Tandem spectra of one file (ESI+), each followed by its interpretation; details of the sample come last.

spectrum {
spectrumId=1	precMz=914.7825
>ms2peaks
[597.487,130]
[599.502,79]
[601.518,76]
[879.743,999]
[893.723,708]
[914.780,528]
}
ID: Tentative composition C57H104NO7+. Observed at 9.0 min.
Assigned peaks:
- m/z 597.487 C39H65O4+
- m/z 599.502 C39H67O4+
- m/z 601.518 C39H69O4+
- m/z 879.743 C57H99O6+ (H2O + NH3 lost)
- m/z 914.780 precursor

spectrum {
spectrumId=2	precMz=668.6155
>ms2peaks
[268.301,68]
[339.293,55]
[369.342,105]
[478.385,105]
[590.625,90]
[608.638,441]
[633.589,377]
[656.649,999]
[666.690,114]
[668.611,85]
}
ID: Tentative composition C41H82NO5+. A better scan would help confirm this. Some main peaks are unassigned, so the spectrum may be mixed. Observed at 8.9 min.

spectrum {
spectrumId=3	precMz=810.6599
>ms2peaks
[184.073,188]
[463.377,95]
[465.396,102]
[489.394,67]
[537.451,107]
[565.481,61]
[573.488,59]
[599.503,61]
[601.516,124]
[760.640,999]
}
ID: Tentative composition C51H88NO6+. Observed at 9.1 min.

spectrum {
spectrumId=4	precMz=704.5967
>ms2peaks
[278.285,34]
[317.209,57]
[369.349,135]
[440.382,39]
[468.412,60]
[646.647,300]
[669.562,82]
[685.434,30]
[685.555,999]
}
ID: The ion is C47H78NO3+. A better scan would help confirm this. Some main peaks are unassigned, so the spectrum may be mixed. Observed at 9.0 min.

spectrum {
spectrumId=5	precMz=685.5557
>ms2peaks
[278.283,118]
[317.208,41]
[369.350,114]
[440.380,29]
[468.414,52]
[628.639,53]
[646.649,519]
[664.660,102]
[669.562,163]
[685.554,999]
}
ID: Tentative composition C45H74NaO3+. This ion alone may not settle the call. Observed at 9.0 min.

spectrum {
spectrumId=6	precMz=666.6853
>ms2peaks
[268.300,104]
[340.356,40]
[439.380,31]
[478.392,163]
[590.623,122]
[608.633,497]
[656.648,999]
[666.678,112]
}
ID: Reads as inorganic or metal-containing ion. Observed at 8.9 min.

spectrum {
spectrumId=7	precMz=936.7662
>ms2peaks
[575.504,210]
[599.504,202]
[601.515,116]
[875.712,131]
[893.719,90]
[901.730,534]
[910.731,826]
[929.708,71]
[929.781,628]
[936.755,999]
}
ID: Tentative composition C57H103NNaO7+. This ion alone may not settle the call. Observed at 8.9 min.

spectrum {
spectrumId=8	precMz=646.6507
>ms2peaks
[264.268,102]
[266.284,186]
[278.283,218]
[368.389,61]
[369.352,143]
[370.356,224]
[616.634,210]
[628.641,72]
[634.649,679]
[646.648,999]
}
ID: Likely formula C43H85NO3 ([M+H-H2O]+, ion C43H84NO2+). Observed at 9.0 min.
Assigned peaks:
- m/z 264.268 C18H34N+
- m/z 266.284 C18H36N+
- m/z 278.283 C19H36N+
- m/z 368.389 C24H50NO+
- m/z 628.641 C43H82NO+ (H2O lost)
- m/z 646.648 precursor

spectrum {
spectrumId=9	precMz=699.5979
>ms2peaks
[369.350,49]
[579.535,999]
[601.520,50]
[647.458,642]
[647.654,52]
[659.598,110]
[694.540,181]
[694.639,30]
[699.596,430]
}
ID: Reads as inorganic or metal-containing ion. A better scan would help confirm this. Observed at 9.0 min.

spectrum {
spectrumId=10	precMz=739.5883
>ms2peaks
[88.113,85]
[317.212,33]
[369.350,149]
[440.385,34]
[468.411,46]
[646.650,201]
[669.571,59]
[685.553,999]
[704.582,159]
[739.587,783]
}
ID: Tentative composition C45H80NaO6+. Observed at 9.0 min.

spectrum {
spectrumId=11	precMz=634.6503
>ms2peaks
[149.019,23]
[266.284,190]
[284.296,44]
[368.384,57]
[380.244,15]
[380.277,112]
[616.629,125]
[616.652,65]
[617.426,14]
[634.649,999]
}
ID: The ion is C42H84NO2+. This ion alone may not settle the call. Observed at 9.0 min.

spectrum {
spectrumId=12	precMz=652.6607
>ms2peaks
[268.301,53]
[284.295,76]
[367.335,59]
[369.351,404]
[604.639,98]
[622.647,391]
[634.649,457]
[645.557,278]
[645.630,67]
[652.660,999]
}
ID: Likely formula C42H85NO3 ([M+H]+, ion C42H86NO3+). Observed at 9.0 min.
Assigned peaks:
- m/z 268.301 C18H38N+
- m/z 284.295 C18H38NO+
- m/z 604.639 C41H82NO+ (CH4O2 lost)
- m/z 622.647 C41H84NO2+ (CH2O lost)
- m/z 634.649 C42H84NO2+ (H2O lost)
- m/z 652.660 precursor

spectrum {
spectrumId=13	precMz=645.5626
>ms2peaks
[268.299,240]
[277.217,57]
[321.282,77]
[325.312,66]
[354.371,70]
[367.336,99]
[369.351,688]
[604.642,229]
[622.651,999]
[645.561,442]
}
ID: The ion is C45H73O2+. Some main peaks are unassigned, so the spectrum may be mixed. Observed at 9.0 min.

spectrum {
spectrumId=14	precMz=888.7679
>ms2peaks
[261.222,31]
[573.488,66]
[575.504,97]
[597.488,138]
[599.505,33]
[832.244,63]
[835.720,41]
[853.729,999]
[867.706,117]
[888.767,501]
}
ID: Likely formula C55H98O7 ([M+NH4]+, ion C55H102NO7+). Likely class: Glycerolipids. Observed at 9.0 min.
Assigned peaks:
- m/z 573.488 C37H65O4+
- m/z 575.504 C37H67O4+
- m/z 835.720 C55H95O5+ (2 H2O + NH3 lost)
- m/z 853.729 C55H97O6+ (H2O + NH3 lost)
- m/z 888.767 precursor

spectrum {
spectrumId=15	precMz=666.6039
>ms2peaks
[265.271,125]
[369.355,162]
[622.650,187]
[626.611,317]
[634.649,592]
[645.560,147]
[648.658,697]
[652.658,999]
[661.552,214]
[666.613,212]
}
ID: Reads as inorganic or metal-containing ion. Observed at 9.1 min.

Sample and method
Method: QTOF positive mode
Run type: pooled QC
Project: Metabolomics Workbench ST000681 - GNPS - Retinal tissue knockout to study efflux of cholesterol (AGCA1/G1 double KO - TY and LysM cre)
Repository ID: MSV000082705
